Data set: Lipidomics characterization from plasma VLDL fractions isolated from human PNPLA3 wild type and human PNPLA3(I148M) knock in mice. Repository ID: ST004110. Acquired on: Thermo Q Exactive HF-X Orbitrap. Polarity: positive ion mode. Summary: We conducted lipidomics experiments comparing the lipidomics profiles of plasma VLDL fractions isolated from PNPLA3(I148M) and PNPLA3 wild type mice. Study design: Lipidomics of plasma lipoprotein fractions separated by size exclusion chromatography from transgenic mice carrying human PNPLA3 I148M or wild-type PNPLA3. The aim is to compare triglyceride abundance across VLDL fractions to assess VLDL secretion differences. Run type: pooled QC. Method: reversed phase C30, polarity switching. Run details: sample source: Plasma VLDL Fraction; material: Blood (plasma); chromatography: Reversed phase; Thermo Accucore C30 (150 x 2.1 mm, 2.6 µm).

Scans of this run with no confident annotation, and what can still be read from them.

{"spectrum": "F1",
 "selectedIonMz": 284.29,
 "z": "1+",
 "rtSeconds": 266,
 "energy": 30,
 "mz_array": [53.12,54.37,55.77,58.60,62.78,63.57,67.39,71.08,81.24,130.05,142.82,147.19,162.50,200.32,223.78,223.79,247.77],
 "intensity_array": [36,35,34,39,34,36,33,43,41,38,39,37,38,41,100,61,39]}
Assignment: Best ion formula, uncertain: C18H38NO+. This ion alone may not settle the call.

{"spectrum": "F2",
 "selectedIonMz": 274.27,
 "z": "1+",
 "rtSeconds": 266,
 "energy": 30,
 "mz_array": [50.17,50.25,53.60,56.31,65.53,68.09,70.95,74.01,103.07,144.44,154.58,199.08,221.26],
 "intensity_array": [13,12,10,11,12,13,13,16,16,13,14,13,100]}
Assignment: Composition C16H36NO2+; not identified further. This scan alone may not settle the call.

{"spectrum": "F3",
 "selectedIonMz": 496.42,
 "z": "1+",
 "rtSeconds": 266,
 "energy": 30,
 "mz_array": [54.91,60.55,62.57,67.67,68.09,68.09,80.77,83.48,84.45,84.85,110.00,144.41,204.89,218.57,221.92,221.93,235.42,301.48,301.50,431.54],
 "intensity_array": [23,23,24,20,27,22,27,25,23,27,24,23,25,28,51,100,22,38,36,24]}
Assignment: Best ion formula, uncertain: C26H58NO7+. This scan alone may not settle the call.
